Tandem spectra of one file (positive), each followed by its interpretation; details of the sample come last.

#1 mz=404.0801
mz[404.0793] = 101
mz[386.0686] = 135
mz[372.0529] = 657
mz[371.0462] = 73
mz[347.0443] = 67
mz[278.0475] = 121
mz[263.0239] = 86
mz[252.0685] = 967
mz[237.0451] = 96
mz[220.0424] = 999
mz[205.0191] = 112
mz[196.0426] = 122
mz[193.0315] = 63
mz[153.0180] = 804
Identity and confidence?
C19H18NO7S+; most likely C19H17NO7S as [M+H]+. No structure assigned. tR 12.5 min.
Annotated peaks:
  m/z 153.0180 C7H5O4+
  m/z 193.0315 C10H9O2S+
  m/z 196.0426 C9H10NO2S+
  m/z 205.0191 C10H7NO2S+•
  m/z 220.0424 C11H10NO2S+
  m/z 252.0685 C12H14NO3S+
  m/z 278.0475 C13H12NO4S+
  m/z 372.0529 C18H14NO6S+ (CH4O lost)
  m/z 386.0686 C19H16NO6S+ (H2O lost)
  m/z 404.0793 C19H18NO7S+ precursor

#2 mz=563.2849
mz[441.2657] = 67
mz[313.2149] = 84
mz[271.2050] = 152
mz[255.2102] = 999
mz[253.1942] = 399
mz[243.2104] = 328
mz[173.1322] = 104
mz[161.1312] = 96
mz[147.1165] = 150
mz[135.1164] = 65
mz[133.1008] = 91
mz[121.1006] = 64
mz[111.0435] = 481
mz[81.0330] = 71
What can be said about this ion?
Ion formula probably C30H43O10+. tR 12.5 min.
Annotated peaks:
  m/z 81.0330 C5H5O+
  m/z 111.0435 C6H7O2+
  m/z 121.1006 C9H13+
  m/z 133.1008 C10H13+
  m/z 135.1164 C10H15+
  m/z 147.1165 C11H15+
  m/z 161.1312 C12H17+
  m/z 173.1322 C13H17+
  m/z 243.2104 C18H27+
  m/z 253.1942 C19H25+
  m/z 255.2102 C19H27+
  m/z 271.2050 C19H27O+
  m/z 313.2149 C21H29O2+

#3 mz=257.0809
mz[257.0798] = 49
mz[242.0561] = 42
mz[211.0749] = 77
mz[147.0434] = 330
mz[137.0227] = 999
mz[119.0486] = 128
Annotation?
[M+H]+ of C15H12O4; probably isoliquiritigenin, O=C(C=Cc1ccc(O)cc1)c1ccc(O)cc1O or a near isomer. tR 12.5 min.
Possible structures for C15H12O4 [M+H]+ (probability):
  isoliquiritigenin, O=C(C=Cc1ccc(O)cc1)c1ccc(O)cc1O: 21%
  Liquiritigenin, O=C1CC(c2ccc(O)cc2)Oc2cc(O)ccc21: 12%
  other: 67%
Annotated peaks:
  m/z 119.0486 C8H7O+
  m/z 137.0227 C7H5O3+
  m/z 147.0434 C9H7O2+
  m/z 211.0749 C14H11O2+ (CH2O2 lost)
  m/z 257.0798 C15H13O4+ precursor

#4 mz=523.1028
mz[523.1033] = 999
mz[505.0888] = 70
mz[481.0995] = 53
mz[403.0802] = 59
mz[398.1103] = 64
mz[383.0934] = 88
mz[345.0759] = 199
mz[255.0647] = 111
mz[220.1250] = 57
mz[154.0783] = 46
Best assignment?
Ion formula probably C30H19O9+. tR 12.5 min.

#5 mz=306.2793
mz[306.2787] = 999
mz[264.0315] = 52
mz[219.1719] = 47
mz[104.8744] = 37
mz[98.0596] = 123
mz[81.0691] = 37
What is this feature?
Tentatively the lipid FA 16:2 amide of pyrrolidine (C20H35NO, [M+H]+). tR 12.5 min.
Annotated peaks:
  m/z 81.0691 C6H9+
  m/z 98.0596 C5H8NO+
  m/z 306.2787 C20H36NO+ precursor

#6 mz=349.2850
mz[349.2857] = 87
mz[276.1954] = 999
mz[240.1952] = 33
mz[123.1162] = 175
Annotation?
C21H37N2O2+; most likely C21H36N2O2 as [M+H]+. No structure assigned. tR 12.6 min.
Annotated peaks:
  m/z 123.1162 C9H15+
  m/z 276.1954 C17H26NO2+ (C4H11N lost)
  m/z 349.2857 C21H37N2O2+ precursor

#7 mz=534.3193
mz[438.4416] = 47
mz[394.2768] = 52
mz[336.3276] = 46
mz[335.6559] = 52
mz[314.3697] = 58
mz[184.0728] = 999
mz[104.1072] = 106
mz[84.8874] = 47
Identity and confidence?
Tentatively the lipid PC 18:2 (C26H48NO8P, [M+H]+). tR 12.6 min.
Annotated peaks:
  m/z 104.1072 C5H14NO+
  m/z 184.0728 C5H15NO4P+

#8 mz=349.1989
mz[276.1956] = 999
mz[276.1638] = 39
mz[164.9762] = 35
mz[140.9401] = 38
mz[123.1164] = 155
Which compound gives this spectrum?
Composition C18H30NaO5+; not identified further. Another ion of the same compound would help confirm this. tR 12.7 min.

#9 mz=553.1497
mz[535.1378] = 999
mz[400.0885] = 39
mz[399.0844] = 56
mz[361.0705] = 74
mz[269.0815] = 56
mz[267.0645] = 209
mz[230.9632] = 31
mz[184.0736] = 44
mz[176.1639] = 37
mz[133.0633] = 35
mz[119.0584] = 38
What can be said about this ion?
Ion formula probably C32H25O9+. tR 12.7 min.
Annotated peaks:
  m/z 267.0645 C16H11O4+
  m/z 399.0844 C24H15O6+
  m/z 535.1378 C32H23O8+ (H2O lost)

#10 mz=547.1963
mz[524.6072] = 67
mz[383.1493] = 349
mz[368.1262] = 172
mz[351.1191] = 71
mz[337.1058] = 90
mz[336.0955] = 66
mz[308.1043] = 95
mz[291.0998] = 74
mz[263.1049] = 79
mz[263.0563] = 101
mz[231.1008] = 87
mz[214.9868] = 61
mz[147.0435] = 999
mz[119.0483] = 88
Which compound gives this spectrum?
C31H31O9+; most likely C31H30O9 as [M+H]+. No structure assigned. tR 12.7 min.
Annotated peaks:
  m/z 119.0483 C8H7O+
  m/z 147.0435 C9H7O2+
  m/z 231.1008 C14H15O3+
  m/z 263.1049 C18H15O2+
  m/z 291.0998 C19H15O3+
  m/z 337.1058 C20H17O5+

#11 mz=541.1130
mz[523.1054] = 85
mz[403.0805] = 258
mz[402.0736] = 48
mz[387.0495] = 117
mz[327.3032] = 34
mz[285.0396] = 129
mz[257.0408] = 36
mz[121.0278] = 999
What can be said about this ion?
C30H21O10+; most likely C30H20O10 as [M+H]+. No structure assigned. tR 12.7 min.
Annotated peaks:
  m/z 121.0278 C7H5O2+
  m/z 403.0805 C23H15O7+

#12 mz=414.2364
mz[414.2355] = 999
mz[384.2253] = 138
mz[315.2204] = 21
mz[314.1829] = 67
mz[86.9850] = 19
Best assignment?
Ion formula probably C21H33N3NaO4+. tR 12.8 min.
Annotated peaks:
  m/z 314.1829 C16H25N3NaO2+
  m/z 384.2253 C20H31N3NaO3+ (CH2O lost)
  m/z 414.2355 C21H33N3NaO4+ precursor

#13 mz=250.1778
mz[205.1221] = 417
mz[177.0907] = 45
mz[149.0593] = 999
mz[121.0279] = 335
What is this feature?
Composition C13H25NNaO2+; not identified further. Another ion of the same compound would help confirm this. Much of the strong signal is not assigned to this ion. tR 12.9 min.

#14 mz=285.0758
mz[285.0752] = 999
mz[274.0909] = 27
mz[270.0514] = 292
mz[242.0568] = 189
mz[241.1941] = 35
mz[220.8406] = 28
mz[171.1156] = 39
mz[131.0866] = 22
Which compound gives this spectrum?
[M+H]+ of C16H12O5; a weak lead is Acacetin, COc1ccc(-c2cc(=O)c3c(O)cc(O)cc3o2)cc1 or something close to it. tR 12.9 min.
Possible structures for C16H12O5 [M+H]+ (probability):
  Acacetin, COc1ccc(-c2cc(=O)c3c(O)cc(O)cc3o2)cc1: 20%
  Genkwanin, COc1cc(O)c2c(=O)cc(-c3ccc(O)cc3)oc2c1: 8%
  other: 72%
Annotated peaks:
  m/z 242.0568 C14H10O4+•
  m/z 270.0514 C15H10O5+•
  m/z 285.0752 C16H13O5+ precursor

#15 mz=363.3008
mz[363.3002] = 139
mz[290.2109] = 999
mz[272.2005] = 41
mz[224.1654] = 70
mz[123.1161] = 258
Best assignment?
C22H39N2O2+; most likely C22H38N2O2 as [M+H]+. No structure assigned. tR 12.9 min.
Possible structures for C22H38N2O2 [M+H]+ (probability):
  CCOC(=O)C(CCN(CC)CC)(CCN(CC)CC)c1ccccc1: 13%
  other: 87%
Annotated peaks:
  m/z 123.1161 C9H15+
  m/z 290.2109 C18H28NO2+ (C4H11N lost)
  m/z 363.3002 C22H39N2O2+ precursor

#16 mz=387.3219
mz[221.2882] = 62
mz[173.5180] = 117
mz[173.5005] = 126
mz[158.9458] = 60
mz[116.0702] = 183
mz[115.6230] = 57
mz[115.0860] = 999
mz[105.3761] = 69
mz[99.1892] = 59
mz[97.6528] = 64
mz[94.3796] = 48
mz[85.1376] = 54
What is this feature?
C21H43N2O4+; most likely C21H42N2O4 as [M+H]+. No structure assigned. tR 12.9 min.
Annotated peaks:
  m/z 115.0860 C5H11N2O+
  m/z 116.0702 C5H10NO2+

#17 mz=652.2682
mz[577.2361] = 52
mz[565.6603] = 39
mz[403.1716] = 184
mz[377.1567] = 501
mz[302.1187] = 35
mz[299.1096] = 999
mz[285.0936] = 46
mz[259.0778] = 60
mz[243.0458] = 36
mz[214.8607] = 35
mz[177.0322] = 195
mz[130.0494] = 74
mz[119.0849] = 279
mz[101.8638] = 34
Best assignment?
By mass alone: 130.0494 C5H8NO3+, 119.0849 C9H11+. tR 12.9 min.

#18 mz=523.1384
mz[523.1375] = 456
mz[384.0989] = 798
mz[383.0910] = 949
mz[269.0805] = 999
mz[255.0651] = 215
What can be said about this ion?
Ion formula probably C31H23O8+. tR 13.0 min.
Annotated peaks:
  m/z 255.0651 C15H11O4+
  m/z 269.0805 C16H13O4+
  m/z 383.0910 C24H15O5+
  m/z 384.0989 C24H16O5+•
  m/z 523.1375 C31H23O8+ precursor

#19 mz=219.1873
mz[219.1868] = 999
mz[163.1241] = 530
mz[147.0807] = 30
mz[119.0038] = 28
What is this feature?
C12H28OP+; most likely C12H27OP as [M+H]+. No structure assigned. tR 13.1 min.
Possible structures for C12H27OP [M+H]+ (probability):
  Tributylphosphine oxide, CCCCP(=O)(CCCC)CCCC: 40%
  other: 60%
Annotated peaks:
  m/z 163.1241 C8H20OP+ (C4H8 lost)
  m/z 219.1868 C12H28OP+ precursor

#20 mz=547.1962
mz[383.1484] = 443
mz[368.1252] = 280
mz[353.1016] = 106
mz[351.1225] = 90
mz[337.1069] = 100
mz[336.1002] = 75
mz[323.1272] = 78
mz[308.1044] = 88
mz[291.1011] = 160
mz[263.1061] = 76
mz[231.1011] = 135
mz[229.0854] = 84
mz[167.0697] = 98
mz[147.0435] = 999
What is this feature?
C31H31O9+; most likely C31H30O9 as [M+H]+. No structure assigned. tR 13.2 min.
Annotated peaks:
  m/z 147.0435 C9H7O2+
  m/z 167.0697 C9H11O3+
  m/z 229.0854 C14H13O3+
  m/z 231.1011 C14H15O3+
  m/z 263.1061 C18H15O2+
  m/z 291.1011 C19H15O3+
  m/z 323.1272 C20H19O4+
  m/z 351.1225 C21H19O5+
  m/z 353.1016 C20H17O6+
  m/z 383.1484 C22H23O6+

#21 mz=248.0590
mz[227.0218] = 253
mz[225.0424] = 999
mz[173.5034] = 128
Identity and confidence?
Likely siloxane background ion. A better scan would help confirm this. tR 13.3 min.

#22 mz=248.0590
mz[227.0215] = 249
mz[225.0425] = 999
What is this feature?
Likely siloxane background ion. A better scan would help confirm this. tR 13.3 min.

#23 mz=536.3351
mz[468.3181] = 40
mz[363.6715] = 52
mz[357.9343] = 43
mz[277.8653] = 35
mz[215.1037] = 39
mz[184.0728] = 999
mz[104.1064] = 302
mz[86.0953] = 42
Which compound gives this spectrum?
Tentatively the lipid LPC 18:2;O (C26H50NO8P, [M+H]+). tR 13.4 min.
Annotated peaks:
  m/z 86.0953 C5H12N+
  m/z 104.1064 C5H14NO+
  m/z 184.0728 C5H15NO4P+

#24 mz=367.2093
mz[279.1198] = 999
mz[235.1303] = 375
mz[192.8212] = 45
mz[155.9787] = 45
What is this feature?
Ion formula probably C18H32NaO6+. tR 13.4 min.
Annotated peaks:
  m/z 235.1303 C12H20NaO3+
  m/z 279.1198 C13H20NaO5+ (C5H12O lost)

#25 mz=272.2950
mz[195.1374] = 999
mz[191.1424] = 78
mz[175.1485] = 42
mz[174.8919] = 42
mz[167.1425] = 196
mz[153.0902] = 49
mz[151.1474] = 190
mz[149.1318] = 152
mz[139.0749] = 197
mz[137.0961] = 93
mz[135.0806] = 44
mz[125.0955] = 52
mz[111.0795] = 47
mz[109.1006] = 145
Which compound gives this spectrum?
Not annotated. tR 13.5 min.

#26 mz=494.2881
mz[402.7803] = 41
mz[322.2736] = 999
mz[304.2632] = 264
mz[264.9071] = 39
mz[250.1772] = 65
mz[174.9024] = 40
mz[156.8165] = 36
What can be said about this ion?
Ranked ion formulas (unconfirmed): C23H45NO8P+, score 0.33. tR 13.5 min.

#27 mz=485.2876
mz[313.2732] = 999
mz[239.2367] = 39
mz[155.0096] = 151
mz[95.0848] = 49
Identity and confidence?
Tentatively the lipid LPG 16:0 (C22H45O9P, [M+H]+). tR 13.5 min.
Annotated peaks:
  m/z 95.0848 C7H11+
  m/z 155.0096 C3H8O5P+
  m/z 313.2732 C19H37O3+

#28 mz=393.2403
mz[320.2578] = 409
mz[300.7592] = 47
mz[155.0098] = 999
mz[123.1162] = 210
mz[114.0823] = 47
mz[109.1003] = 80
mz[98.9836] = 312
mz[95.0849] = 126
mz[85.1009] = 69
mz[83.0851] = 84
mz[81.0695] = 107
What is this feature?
Composition C19H38O6P+; not identified further. tR 13.5 min.
Annotated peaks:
  m/z 81.0695 C6H9+
  m/z 83.0851 C6H11+
  m/z 85.1009 C6H13+
  m/z 95.0849 C7H11+
  m/z 98.9836 H4O4P+
  m/z 109.1003 C8H13+
  m/z 123.1162 C9H15+
  m/z 155.0098 C3H8O5P+

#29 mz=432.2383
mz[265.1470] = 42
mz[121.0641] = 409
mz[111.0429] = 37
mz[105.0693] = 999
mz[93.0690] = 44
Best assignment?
Ion formula probably C24H34NO6+. tR 13.5 min.
Annotated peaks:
  m/z 93.0690 C7H9+
  m/z 105.0693 C8H9+
  m/z 121.0641 C8H9O+

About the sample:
MS platform: Orbitrap Fusion
Method: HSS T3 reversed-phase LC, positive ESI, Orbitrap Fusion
Run type: pooled QC
Title: Sorghum Root Metabolomics
